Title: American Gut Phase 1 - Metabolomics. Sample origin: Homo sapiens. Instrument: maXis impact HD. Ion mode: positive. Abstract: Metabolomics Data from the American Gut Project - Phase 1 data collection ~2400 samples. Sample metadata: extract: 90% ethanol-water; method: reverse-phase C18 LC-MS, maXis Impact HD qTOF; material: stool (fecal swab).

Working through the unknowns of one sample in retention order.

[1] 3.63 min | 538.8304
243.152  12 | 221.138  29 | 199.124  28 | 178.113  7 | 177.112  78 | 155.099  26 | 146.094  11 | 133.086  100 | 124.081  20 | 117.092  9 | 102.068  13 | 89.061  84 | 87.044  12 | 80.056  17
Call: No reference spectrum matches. No formula scored well. By mass alone: 117.092 C6H13O2+, 89.061 C4H9O2+, 87.044 C4H7O2+. Possible markers: 89.061 (polyethylene glycol unit).

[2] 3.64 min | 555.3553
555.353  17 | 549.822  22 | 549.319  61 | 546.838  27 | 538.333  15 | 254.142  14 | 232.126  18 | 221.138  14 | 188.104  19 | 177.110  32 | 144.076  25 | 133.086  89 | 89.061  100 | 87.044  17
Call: Best ion formula, uncertain: C30H51O9+. A better scan would help confirm this.

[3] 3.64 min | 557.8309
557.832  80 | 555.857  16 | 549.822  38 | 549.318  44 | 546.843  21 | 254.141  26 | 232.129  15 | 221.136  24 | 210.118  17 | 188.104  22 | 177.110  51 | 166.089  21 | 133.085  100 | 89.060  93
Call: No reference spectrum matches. No formula scored well. By mass alone: 89.060 C4H9O2+. Possible markers: 89.060 (polyethylene glycol unit).

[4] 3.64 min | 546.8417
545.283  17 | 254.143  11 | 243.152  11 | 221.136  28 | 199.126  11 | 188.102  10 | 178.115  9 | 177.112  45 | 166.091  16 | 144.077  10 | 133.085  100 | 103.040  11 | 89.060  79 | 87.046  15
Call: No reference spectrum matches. No formula scored well. By mass alone: 103.040 C4H7O3+, 89.060 C4H9O2+. Possible markers: 89.060 (polyethylene glycol unit).

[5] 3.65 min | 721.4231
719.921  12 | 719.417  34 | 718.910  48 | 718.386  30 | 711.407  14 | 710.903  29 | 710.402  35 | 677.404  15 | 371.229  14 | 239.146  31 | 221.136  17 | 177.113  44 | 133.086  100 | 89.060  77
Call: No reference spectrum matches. No formula scored well. By mass alone: 89.060 C4H9O2+. Possible markers: 89.060 (polyethylene glycol unit).

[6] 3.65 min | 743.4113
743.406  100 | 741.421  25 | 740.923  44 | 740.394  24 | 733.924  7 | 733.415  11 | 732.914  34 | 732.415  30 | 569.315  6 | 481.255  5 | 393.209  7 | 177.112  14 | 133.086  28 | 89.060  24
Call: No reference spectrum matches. No formula scored well. By mass alone: 89.060 C4H9O2+. Possible markers: 89.060 (polyethylene glycol unit).

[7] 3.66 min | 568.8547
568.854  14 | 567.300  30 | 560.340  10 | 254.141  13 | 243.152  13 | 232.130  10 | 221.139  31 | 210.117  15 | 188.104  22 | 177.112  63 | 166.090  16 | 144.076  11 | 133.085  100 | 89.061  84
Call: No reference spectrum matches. No formula scored well. By mass alone: 144.076 C5H10N3O2+, 89.061 C4H9O2+. Possible markers: 89.061 (polyethylene glycol unit).

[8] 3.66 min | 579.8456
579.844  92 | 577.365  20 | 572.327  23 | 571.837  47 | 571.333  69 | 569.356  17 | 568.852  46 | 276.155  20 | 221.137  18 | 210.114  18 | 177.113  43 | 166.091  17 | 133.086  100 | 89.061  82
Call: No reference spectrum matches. No formula scored well.

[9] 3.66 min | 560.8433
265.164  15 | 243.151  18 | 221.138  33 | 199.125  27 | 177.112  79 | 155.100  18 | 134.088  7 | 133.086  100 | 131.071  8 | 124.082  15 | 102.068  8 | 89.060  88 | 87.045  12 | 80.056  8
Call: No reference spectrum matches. No formula scored well. By mass alone: 89.060 C4H9O2+, 87.045 C4H7O2+. Possible markers: 89.060 (polyethylene glycol unit).

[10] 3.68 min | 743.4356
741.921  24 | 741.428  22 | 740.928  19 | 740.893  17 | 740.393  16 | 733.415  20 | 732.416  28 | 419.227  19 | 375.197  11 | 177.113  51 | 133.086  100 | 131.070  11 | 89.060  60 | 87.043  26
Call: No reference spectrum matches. No formula scored well. By mass alone: 89.060 C4H9O2+, 87.043 C4H7O2+. Possible markers: 89.060 (polyethylene glycol unit).

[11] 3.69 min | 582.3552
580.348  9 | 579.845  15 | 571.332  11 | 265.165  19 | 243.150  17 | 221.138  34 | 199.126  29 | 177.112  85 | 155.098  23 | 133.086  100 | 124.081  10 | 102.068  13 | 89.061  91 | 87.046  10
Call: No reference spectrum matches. No formula scored well.

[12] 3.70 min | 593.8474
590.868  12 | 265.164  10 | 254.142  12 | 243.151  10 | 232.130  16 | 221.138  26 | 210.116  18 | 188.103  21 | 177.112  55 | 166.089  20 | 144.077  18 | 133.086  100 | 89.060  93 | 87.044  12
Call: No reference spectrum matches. No formula scored well. By mass alone: 89.060 C4H9O2+, 87.044 C4H7O2+. Possible markers: 89.060 (polyethylene glycol unit).

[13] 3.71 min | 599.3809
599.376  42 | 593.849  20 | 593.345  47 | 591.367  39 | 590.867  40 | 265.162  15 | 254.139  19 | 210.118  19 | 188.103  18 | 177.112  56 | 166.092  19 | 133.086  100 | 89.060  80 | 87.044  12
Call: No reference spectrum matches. No formula scored well. By mass alone: 89.060 C4H9O2+, 87.044 C4H7O2+. Possible markers: 89.060 (polyethylene glycol unit).

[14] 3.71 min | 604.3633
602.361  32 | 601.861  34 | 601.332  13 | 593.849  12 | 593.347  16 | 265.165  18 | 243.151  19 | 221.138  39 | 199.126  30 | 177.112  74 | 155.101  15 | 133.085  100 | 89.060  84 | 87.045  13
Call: Best ion formula, uncertain: C27H55O14+. The selected precursor is its M+1 isotope peak.

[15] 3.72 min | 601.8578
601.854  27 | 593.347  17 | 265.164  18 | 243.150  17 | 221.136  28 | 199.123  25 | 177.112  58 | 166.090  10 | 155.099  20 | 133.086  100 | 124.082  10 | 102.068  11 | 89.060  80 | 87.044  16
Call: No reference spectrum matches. No formula scored well. By mass alone: 89.060 C4H9O2+, 87.044 C4H7O2+. Possible markers: 89.060 (polyethylene glycol unit).

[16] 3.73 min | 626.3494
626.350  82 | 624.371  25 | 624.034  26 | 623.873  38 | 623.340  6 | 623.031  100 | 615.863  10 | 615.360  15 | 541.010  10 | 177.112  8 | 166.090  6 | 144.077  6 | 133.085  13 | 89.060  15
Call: Best ion formula, uncertain: C32H52NO11+. A better scan would help confirm this. Some main peaks are unassigned, so the spectrum may be mixed.

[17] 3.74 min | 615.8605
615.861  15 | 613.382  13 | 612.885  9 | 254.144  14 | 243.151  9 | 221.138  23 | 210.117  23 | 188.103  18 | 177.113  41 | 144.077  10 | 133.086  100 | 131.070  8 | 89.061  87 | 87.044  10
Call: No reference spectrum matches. No formula scored well. By mass alone: 131.070 C6H11O3+, 89.061 C4H9O2+, 87.044 C4H7O2+. Possible markers: 89.061 (polyethylene glycol unit).

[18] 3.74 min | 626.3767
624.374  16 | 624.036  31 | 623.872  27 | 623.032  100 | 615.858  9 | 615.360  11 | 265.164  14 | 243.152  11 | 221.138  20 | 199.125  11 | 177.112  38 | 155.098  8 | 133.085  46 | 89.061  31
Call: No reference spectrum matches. No formula scored well. By mass alone: 89.061 C4H9O2+. Possible markers: 89.061 (polyethylene glycol unit).

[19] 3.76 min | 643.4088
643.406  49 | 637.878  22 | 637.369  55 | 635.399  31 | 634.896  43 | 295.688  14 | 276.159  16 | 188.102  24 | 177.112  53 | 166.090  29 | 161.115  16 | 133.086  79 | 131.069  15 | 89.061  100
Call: Best ion formula, uncertain: C34H59O11+. A better scan would help confirm this.

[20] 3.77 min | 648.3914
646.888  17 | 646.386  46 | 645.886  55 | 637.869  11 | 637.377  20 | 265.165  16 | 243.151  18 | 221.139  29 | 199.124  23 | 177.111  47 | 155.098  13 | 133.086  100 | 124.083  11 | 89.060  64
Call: Best ion formula, uncertain: C32H58NO12+. A better scan would help confirm this.
Fragment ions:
m/z 265.165 C12H25O6+
m/z 221.139 C10H21O5+
m/z 177.111 C8H17O4+
m/z 89.060 C4H9O2+

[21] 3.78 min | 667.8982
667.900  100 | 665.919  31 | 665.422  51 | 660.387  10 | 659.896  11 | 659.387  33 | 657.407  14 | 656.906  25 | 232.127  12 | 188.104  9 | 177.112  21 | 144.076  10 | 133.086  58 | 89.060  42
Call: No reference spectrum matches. No formula scored well. By mass alone: 144.076 C5H10N3O2+, 89.060 C4H9O2+. Possible markers: 89.060 (polyethylene glycol unit).

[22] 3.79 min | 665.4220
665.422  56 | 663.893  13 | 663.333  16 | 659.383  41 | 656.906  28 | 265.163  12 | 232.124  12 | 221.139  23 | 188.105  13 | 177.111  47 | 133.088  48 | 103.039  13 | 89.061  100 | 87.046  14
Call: Best ion formula, uncertain: C32H66KO11+. A better scan would help confirm this.

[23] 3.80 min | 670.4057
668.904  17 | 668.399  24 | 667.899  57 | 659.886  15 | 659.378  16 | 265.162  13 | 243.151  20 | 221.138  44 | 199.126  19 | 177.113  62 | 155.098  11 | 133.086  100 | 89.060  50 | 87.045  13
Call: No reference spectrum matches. No formula scored well. By mass alone: 89.060 C4H9O2+, 87.045 C4H7O2+. Possible markers: 89.060 (polyethylene glycol unit).

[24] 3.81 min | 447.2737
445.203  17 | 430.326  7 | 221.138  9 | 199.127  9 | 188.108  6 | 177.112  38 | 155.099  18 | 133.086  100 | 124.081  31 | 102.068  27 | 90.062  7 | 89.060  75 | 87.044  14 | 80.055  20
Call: Best ion formula, uncertain: C26H39O6+. This ion alone may not settle the call.
Fragment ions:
m/z 87.044 C4H7O2+

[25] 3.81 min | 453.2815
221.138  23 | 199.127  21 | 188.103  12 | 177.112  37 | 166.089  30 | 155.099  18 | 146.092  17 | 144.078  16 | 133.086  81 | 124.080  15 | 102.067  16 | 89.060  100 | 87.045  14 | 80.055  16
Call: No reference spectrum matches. No formula scored well. By mass alone: 89.060 C4H9O2+, 87.045 C4H7O2+. Possible markers: 89.060 (polyethylene glycol unit).

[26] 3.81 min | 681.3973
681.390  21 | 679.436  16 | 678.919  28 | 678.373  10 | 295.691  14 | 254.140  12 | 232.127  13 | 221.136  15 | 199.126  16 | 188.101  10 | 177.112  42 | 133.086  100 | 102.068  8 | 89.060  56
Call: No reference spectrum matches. No formula scored well. By mass alone: 89.060 C4H9O2+. Possible markers: 89.060 (polyethylene glycol unit).

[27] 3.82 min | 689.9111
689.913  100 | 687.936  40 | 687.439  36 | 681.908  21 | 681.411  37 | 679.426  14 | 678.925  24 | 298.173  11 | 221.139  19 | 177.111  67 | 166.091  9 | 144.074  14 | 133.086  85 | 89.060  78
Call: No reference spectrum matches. No formula scored well. By mass alone: 89.060 C4H9O2+. Possible markers: 89.060 (polyethylene glycol unit).

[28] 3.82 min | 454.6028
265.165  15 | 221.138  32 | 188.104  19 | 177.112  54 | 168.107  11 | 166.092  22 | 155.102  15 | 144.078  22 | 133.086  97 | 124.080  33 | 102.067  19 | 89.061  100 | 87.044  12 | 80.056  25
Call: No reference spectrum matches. No formula scored well. By mass alone: 89.061 C4H9O2+, 87.044 C4H7O2+. Possible markers: 89.061 (polyethylene glycol unit).

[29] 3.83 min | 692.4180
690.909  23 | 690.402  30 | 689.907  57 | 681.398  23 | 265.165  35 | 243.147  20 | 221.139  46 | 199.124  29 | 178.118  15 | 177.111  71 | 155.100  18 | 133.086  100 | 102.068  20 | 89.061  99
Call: Best ion formula, uncertain: C34H62NO13+. A better scan would help confirm this.
